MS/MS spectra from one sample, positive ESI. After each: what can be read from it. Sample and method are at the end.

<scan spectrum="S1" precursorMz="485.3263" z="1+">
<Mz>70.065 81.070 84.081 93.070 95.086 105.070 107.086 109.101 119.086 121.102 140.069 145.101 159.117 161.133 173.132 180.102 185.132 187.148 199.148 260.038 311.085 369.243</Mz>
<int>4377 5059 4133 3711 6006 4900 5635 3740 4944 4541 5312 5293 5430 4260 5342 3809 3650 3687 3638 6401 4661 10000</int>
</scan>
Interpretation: By mass alone: 173.132 C13H17+, 161.133 C12H17+, 159.117 C12H15+, 145.101 C11H13+, 119.086 C9H11+, 109.101 C8H13+, 107.086 C8H11+, 105.070 C8H9+, 95.086 C7H11+, 93.070 C7H9+, 84.081 C5H10N+, 81.070 C6H9+, 70.065 C4H8N+. Possible markers: 84.081 (lysine or pipecolate immonium), 70.065 (proline immonium). Elutes at 3.3 min.

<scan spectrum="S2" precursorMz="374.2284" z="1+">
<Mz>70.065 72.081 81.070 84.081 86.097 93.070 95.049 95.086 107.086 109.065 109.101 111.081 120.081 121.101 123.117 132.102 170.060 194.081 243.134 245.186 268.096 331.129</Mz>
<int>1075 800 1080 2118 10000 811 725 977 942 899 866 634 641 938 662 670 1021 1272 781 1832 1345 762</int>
<label>"C4H8N+" "C4H10N+" "C6H9+" "C5H10N+" "C5H12N+" "C7H9+" "C6H7O+" "C7H11+" "C8H11+" "C7H9O+" "C8H13+" "C7H11O+" "C8H10N+" "" "C9H15+" "C6H14NO2+" "C11H8NO+" "C10H12NO3+" "C11H19N2O4+" "C12H25N2O3+" "" ""</label>
</scan>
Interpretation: Tentatively CC(C)CC(NC(=O)C(CC(C)C)NC(=O)CCC(N)C(=O)O)C(=O)O or a related isomer (C17H31N3O6, [M+H]+). A better scan would help confirm this. Elutes at 2.8 min.
Chance of each structure for C17H31N3O6 [M+H]+: CC(C)CC(NC(=O)C(CC(C)C)NC(=O)CCC(N)C(=O)O)C(=O)O: 0.33; CCCCC(NC(=O)C(CC(C)C)NC(=O)CCC(N)C(=O)O)C(=O)O: 0.03; other: 0.64

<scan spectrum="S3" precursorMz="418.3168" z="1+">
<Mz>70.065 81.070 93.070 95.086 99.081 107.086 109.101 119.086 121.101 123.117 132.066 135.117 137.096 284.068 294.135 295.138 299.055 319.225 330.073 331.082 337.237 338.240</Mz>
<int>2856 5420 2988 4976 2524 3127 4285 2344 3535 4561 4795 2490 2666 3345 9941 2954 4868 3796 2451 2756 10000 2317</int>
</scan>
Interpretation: By mass alone: 135.117 C10H15+, 132.066 C5H10NO3+, 123.117 C9H15+, 119.086 C9H11+, 109.101 C8H13+, 107.086 C8H11+, 95.086 C7H11+, 93.070 C7H9+, 81.070 C6H9+, 70.065 C4H8N+. Possible markers: 70.065 (proline immonium). Elutes at 3.4 min.

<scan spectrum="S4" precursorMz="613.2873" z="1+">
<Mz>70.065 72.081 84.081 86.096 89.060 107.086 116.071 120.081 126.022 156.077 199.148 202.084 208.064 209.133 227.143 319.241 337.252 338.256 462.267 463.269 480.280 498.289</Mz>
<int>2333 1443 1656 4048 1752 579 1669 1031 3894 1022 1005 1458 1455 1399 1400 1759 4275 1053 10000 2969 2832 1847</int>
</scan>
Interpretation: By mass alone: 120.081 C8H10N+, 116.071 C5H10NO2+, 107.086 C8H11+, 89.060 C4H9O2+, 86.096 C5H12N+, 84.081 C5H10N+, 72.081 C4H10N+, 70.065 C4H8N+. Possible markers: 89.060 (polyethylene glycol unit), 86.096 (leucine or isoleucine immonium), 84.081 (lysine or pipecolate immonium). Elutes at 3.2 min.

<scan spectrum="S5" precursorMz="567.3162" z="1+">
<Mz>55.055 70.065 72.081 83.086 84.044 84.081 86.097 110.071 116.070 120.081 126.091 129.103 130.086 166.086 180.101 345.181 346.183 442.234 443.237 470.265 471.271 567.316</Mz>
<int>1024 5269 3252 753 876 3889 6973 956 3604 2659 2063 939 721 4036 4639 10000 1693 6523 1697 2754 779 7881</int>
<label>"C4H7+" "C4H8N+" "C4H10N+" "C6H11+" "C4H6NO+" "C5H10N+" "C5H12N+" "C5H8N3+" "C5H10NO2+" "C8H10N+" "C7H12NO+" "C6H13N2O+" "C6H12NO2+" "C9H12NO2+" "C10H14NO2+" "" "" "" "" "" "" "C29H44N4NaO6+ (precursor)"</label>
</scan>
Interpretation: Tentative composition C29H44N4NaO6+. This ion alone may not settle the call. Elutes at 3.0 min.

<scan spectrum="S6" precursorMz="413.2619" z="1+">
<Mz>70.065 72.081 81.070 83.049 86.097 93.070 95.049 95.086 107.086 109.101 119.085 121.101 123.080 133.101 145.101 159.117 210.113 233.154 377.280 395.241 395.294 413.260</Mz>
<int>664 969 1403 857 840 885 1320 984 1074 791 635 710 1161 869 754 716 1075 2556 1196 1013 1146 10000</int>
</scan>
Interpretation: By mass alone: 159.117 C12H15+, 145.101 C11H13+, 119.085 C9H11+, 109.101 C8H13+, 107.086 C8H11+, 95.086 C7H11+, 93.070 C7H9+, 86.097 C5H12N+, 83.049 C5H7O+, 81.070 C6H9+, 72.081 C4H10N+, 70.065 C4H8N+. Possible markers: 86.097 (leucine or isoleucine immonium), 70.065 (proline immonium). Elutes at 3.4 min.

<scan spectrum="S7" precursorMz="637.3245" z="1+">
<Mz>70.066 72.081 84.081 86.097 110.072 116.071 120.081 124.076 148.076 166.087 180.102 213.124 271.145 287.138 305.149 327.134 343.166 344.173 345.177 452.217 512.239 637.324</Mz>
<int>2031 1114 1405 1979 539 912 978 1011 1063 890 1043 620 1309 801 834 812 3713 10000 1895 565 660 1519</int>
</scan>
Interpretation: By mass alone: 120.081 C8H10N+, 116.071 C5H10NO2+, 86.097 C5H12N+, 84.081 C5H10N+, 72.081 C4H10N+, 70.066 C4H8N+. Possible markers: 86.097 (leucine or isoleucine immonium), 70.066 (proline immonium). Elutes at 3.0 min.

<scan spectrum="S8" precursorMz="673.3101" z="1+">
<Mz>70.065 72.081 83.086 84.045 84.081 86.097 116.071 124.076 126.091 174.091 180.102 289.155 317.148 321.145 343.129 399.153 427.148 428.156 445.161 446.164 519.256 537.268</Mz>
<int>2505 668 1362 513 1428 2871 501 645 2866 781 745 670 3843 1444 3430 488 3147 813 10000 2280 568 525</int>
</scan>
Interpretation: By mass alone: 116.071 C5H10NO2+, 86.097 C5H12N+, 84.081 C5H10N+, 84.045 C4H6NO+, 83.086 C6H11+, 72.081 C4H10N+, 70.065 C4H8N+. Possible markers: 86.097 (leucine or isoleucine immonium), 70.065 (proline immonium). Elutes at 3.4 min.

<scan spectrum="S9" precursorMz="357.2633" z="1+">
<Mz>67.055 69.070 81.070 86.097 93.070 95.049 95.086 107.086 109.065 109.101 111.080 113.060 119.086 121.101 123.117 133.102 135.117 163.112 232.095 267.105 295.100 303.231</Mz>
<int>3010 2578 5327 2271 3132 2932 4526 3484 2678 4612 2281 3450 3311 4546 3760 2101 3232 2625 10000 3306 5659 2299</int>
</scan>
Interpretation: Mass differences fit 3 H2O to 303.231. By mass alone: 135.117 C10H15+, 123.117 C9H15+, 119.086 C9H11+, 109.101 C8H13+, 107.086 C8H11+, 95.086 C7H11+, 95.049 C6H7O+, 93.070 C7H9+, 86.097 C5H12N+, 81.070 C6H9+, 69.070 C5H9+, 67.055 C5H7+. Possible markers: 86.097 (leucine or isoleucine immonium). Elutes at 3.2 min.

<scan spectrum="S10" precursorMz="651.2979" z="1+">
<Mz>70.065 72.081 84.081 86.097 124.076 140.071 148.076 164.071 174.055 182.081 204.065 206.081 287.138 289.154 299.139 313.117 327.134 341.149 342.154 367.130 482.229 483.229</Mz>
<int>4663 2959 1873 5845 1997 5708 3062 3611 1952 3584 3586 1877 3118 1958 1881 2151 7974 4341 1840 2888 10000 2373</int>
<label>"C4H8N+" "C4H10N+" "C5H10N+" "C5H12N+" "C7H10NO+" "C7H10NO2+" "C9H10NO+" "C9H10NO2+" "C10H8NO2+" "C9H12NO3+" "C11H10NO3+" "C11H12NO3+" "C16H19N2O3+" "C16H21N2O3+" "C17H19N2O3+" "C17H17N2O4+" "C18H19N2O4+" "C19H21N2O4+" "" "C20H19N2O5+" "C26H32N3O6+" "C30H31N2O4+"</label>
</scan>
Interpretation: Tentative composition C34H43N4O9+. Elutes at 3.0 min.

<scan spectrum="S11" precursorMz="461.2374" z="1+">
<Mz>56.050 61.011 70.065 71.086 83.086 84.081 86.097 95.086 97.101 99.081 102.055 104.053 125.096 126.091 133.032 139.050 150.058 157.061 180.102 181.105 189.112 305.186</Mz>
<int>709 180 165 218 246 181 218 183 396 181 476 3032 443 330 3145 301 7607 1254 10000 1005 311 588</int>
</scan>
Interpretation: By mass alone: 157.061 C6H9N2O3+, 56.050 C3H6N+. Elutes at 2.9 min.

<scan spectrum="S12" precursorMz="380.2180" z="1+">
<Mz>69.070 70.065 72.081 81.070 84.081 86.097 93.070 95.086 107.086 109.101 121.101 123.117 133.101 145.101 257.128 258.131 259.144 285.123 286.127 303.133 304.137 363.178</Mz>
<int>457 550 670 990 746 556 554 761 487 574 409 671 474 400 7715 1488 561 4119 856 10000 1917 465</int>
<label>"C5H9+" "C4H8N+" "C4H10N+" "C6H9+" "C5H10N+" "C5H12N+" "C7H9+" "C7H11+" "C8H11+" "C8H13+" "" "C9H15+" "" "C11H13+" "" "" "C15H19N2O2+" "C16H17N2O3+ (C3H13NO2 lost)" "" "C16H19N2O4+ (C3H11NO lost)" "" ""</label>
</scan>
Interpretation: Tentative composition C19H30N3O5+. A better scan would help confirm this. Elutes at 3.0 min.

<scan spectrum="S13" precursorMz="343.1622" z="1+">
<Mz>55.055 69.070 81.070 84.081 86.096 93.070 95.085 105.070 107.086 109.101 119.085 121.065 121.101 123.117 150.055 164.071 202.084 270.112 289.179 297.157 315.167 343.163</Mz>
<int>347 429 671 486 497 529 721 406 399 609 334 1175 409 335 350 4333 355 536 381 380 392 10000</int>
<label>"C4H7+" "C5H9+" "C6H9+" "C5H10N+" "C5H12N+" "C7H9+" "C7H11+" "C8H9+" "C8H11+" "C8H13+" "C9H11+" "C8H9O+" "" "C9H15+" "C8H8NO2+" "C9H10NO2+" "C10H13NNaO2+" "" "" "C16H22N2NaO2+ (CH2O2 lost)" "C16H24N2NaO3+ (CO lost)" "C17H24N2NaO4+ (precursor)"</label>
</scan>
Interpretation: Tentative composition C17H24N2NaO4+. Elutes at 3.1 min.

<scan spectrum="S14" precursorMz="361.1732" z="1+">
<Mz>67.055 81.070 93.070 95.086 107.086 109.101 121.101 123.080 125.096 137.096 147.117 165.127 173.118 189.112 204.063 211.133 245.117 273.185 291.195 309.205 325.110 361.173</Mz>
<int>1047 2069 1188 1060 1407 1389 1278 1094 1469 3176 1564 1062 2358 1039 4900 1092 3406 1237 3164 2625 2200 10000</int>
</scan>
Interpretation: By mass alone: 147.117 C11H15+, 109.101 C8H13+, 107.086 C8H11+, 95.086 C7H11+, 93.070 C7H9+, 81.070 C6H9+, 67.055 C5H7+. Elutes at 2.9 min.

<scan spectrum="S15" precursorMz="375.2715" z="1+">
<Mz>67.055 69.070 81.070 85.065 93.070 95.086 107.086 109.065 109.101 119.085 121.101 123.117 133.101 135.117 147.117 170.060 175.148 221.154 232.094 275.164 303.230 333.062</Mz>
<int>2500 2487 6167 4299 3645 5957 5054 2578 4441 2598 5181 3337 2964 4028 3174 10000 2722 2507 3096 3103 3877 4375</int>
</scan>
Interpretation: By mass alone: 147.117 C11H15+, 135.117 C10H15+, 123.117 C9H15+, 119.085 C9H11+, 109.101 C8H13+, 107.086 C8H11+, 95.086 C7H11+, 93.070 C7H9+, 81.070 C6H9+, 69.070 C5H9+, 67.055 C5H7+. Elutes at 3.1 min.

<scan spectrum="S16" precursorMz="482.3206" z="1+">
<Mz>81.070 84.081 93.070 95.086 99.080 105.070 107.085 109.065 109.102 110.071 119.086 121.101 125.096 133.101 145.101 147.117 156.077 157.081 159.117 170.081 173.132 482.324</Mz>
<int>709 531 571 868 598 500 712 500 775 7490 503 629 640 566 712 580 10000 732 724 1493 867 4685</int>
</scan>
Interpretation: Tentative formulas, best first: C25H44N3O6+ 0.09. By mass alone: 173.132 C13H17+, 170.081 C8H12NO3+, 159.117 C12H15+, 147.117 C11H15+, 145.101 C11H13+, 119.086 C9H11+, 109.102 C8H13+, 107.085 C8H11+, 95.086 C7H11+, 93.070 C7H9+, 84.081 C5H10N+, 81.070 C6H9+. Elutes at 3.4 min.

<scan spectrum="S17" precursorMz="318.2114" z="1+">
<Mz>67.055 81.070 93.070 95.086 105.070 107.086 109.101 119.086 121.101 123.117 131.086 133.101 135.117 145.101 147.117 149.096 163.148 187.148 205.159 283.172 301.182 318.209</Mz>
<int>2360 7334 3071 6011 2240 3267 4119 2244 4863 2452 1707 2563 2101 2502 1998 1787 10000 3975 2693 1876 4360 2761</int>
<label>"C5H7+" "C6H9+" "C7H9+" "C7H11+" "C8H9+" "C8H11+" "C8H13+" "C9H11+" "" "C9H15+" "C10H11+" "" "C10H15+" "C11H13+" "C11H15+" "C10H13O+" "C12H19+" "C14H19+" "C14H21O+" "C16H27O2S+ (H2O + NH3 lost)" "C16H29O3S+ (NH3 lost)" "C16H32NO3S+ (precursor)"</label>
</scan>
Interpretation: C16H32NO3S+; most likely C16H28O3S as [M+NH4]+. No structure assigned. Elutes at 3.2 min.

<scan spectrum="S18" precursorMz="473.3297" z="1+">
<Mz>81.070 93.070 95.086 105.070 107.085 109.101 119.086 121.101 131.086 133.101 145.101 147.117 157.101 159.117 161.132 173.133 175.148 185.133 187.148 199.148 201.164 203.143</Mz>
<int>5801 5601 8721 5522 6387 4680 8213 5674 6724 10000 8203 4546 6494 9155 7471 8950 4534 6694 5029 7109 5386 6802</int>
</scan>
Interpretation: By mass alone: 173.133 C13H17+, 161.132 C12H17+, 159.117 C12H15+, 157.101 C12H13+, 147.117 C11H15+, 145.101 C11H13+, 131.086 C10H11+, 119.086 C9H11+, 109.101 C8H13+, 107.085 C8H11+, 105.070 C8H9+, 95.086 C7H11+, 93.070 C7H9+, 81.070 C6H9+. Elutes at 3.3 min.

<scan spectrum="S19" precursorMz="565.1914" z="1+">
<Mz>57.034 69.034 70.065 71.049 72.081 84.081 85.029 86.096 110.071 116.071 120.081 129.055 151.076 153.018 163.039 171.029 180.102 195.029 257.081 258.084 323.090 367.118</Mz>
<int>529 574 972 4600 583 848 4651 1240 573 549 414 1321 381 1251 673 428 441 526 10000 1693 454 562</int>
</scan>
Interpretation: By mass alone: 116.071 C5H10NO2+, 86.096 C5H12N+, 85.029 C4H5O2+, 84.081 C5H10N+, 72.081 C4H10N+, 71.049 C4H7O+, 70.065 C4H8N+, 69.034 C4H5O+, 57.034 C3H5O+. Elutes at 3.2 min.

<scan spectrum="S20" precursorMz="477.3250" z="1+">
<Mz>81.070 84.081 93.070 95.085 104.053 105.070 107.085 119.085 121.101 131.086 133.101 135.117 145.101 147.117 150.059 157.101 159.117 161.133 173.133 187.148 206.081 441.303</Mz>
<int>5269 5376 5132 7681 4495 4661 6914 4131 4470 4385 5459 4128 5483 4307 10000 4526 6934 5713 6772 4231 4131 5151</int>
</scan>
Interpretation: Tentative formulas, best first: C26H45N4O2S+ 0.25. Mass differences fit 2 H2O to 441.303. By mass alone: 173.133 C13H17+, 161.133 C12H17+, 159.117 C12H15+, 157.101 C12H13+, 147.117 C11H15+, 145.101 C11H13+, 135.117 C10H15+, 131.086 C10H11+, 119.085 C9H11+, 107.085 C8H11+, 105.070 C8H9+, 95.085 C7H11+, 93.070 C7H9+, 84.081 C5H10N+, 81.070 C6H9+. Possible markers: 84.081 (lysine or pipecolate immonium). Elutes at 3.4 min.

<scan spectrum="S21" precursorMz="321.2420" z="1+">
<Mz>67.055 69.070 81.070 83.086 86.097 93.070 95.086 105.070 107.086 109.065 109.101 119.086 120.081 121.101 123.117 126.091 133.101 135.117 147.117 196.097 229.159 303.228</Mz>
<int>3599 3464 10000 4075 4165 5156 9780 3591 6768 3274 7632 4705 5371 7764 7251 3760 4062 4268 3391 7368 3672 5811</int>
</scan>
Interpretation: By mass alone: 147.117 C11H15+, 135.117 C10H15+, 123.117 C9H15+, 120.081 C8H10N+, 119.086 C9H11+, 109.101 C8H13+, 107.086 C8H11+, 105.070 C8H9+, 95.086 C7H11+, 93.070 C7H9+, 86.097 C5H12N+, 83.086 C6H11+, 81.070 C6H9+, 69.070 C5H9+, 67.055 C5H7+. Possible markers: 120.081 (phenylalanine immonium), 86.097 (leucine or isoleucine immonium). Elutes at 3.2 min.

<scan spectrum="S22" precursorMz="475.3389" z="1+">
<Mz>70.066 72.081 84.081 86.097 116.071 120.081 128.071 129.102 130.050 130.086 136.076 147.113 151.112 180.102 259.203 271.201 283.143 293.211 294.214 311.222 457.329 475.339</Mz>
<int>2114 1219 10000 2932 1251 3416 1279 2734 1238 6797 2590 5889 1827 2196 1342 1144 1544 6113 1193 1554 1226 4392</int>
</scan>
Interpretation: Tentative formulas, best first: C24H47N2O7+ 0.25. Mass differences fit H2O to 457.329. By mass alone: 147.113 C6H15N2O2+, 130.050 C5H8NO3+, 128.071 C6H10NO2+, 120.081 C8H10N+, 116.071 C5H10NO2+, 86.097 C5H12N+, 84.081 C5H10N+, 72.081 C4H10N+, 70.066 C4H8N+. Possible markers: 120.081 (phenylalanine immonium), 86.097 (leucine or isoleucine immonium), 84.081 (lysine or pipecolate immonium). Elutes at 2.9 min.

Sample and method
Source: Mus musculus
Instrument: Q Exactive
Preparation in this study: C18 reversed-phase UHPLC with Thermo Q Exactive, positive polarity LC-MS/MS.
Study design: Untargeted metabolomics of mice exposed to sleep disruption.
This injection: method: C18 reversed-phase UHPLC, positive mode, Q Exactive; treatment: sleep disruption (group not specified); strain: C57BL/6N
Dataset: ONR MouseStudy
